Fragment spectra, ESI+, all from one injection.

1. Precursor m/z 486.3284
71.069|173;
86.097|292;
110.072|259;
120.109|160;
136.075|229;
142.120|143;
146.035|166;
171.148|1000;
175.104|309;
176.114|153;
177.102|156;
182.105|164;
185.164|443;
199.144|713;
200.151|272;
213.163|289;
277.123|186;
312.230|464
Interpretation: Low-mass fragments fit 86.097 C5H12N+. Possible markers: 86.097 (leucine or isoleucine immonium). Retention time: 3.3 min.

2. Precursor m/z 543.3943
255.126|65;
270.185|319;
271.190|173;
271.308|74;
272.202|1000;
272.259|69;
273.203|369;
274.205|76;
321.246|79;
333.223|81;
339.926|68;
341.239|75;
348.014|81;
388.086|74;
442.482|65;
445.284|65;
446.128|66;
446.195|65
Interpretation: Best ion formula, uncertain: C36H51N2O2+. A better scan would help confirm this. Retention time: 6.3 min.
Peak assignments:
- m/z 270.185 C18H24NO+
- m/z 271.190 C18H25NO+•
- m/z 272.202 C18H26NO+
- m/z 272.259 C16H34NO2+
- m/z 333.223 C24H29O+
- m/z 445.284 C29H37N2O2+ (C7H14 lost)

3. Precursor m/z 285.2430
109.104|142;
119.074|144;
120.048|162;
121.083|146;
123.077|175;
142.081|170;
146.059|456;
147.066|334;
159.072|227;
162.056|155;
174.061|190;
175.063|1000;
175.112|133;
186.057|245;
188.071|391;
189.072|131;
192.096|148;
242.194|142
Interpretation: Best ion formula, uncertain: C17H33O3+. A better scan would help confirm this. Much of the strong signal is not assigned to this ion. Retention time: 7.3 min.

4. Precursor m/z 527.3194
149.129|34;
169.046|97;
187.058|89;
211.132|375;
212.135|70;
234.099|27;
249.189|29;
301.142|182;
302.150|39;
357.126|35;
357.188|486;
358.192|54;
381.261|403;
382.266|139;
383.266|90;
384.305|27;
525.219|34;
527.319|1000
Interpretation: Likely Rha-C10-C10, CCCCCCCC(CC(=O)O)OC(=O)CC(CCCCCCC)OC1OC(C)C(O)C(O)C1O or a close isomer (C26H48O9, [M+Na]+). Retention time: 7.5 min.
Peak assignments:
- m/z 169.046 C6H10NaO4+
- m/z 187.058 C6H12NaO5+
- m/z 381.261 C20H38NaO5+
- m/z 527.319 C26H48NaO9+ (precursor)
Candidates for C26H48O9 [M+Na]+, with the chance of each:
- 78% Rha-C10-C10, CCCCCCCC(CC(=O)O)OC(=O)CC(CCCCCCC)OC1OC(C)C(O)C(O)C1O
- 22% not listed

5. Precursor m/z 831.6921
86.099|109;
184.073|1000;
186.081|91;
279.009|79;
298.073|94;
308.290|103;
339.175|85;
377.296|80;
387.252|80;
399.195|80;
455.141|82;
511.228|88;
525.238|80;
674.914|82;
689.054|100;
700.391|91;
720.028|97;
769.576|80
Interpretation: Best ion formula, uncertain: C47H96N2O7P+. A better scan would help confirm this. Retention time: 7.7 min.
Peak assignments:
- m/z 184.073 C5H15NO4P+

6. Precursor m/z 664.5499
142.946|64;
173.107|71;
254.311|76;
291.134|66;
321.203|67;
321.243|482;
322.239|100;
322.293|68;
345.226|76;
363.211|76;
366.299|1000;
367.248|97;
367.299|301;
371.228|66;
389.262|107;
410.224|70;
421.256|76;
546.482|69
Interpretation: Best ion formula, uncertain: C40H74NO6+. Retention time: 7.8 min.
Peak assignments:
- m/z 321.243 C20H33O3+
- m/z 322.239 C19H32NO3+
- m/z 345.226 C18H33O6+
- m/z 366.299 C22H40NO3+
- m/z 367.248 C21H35O5+

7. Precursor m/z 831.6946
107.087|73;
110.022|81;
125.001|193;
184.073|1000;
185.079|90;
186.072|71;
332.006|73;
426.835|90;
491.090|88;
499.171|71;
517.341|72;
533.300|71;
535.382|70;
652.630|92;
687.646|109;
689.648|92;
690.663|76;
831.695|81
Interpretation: Ion C47H96N2O7P+, likely [M+NH4]+ of C47H92NO7P; structure open. Retention time: 7.8 min.
Peak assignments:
- m/z 125.001 C2H6O4P+
- m/z 184.073 C5H15NO4P+
- m/z 185.079 C9H13O4+
- m/z 831.695 C47H96N2O7P+ (precursor)

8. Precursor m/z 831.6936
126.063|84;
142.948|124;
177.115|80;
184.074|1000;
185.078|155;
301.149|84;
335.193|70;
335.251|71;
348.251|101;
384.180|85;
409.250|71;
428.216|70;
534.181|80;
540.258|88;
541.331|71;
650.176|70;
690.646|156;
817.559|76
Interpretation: Tentatively the lipid SM 42:1;O3 (C47H95N2O7P, [M+H]+). Retention time: 7.9 min.
Peak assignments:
- m/z 184.074 C5H15NO4P+
- m/z 348.251 C21H34NO3+
- m/z 690.646 C41H89NO4P+

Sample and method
Sample origin: Pseudomonas aeruginosa
Mass spectrometer: maXis
Study design: Pseudomonas aeruginosa strains were grown as cultures with or without bicarbonate, and the agar medium was sampled at positions through its depth and width (3D sectioning) for metabolomics. The design compares several strains (PAO1, PA14, and two cystic fibrosis isolates) with and without bicarbonate, along with medium controls.
Strain: PACF08
Treatment: bicarbonate
Title: Bicarbonate and Pseudomonas 3D
MassIVE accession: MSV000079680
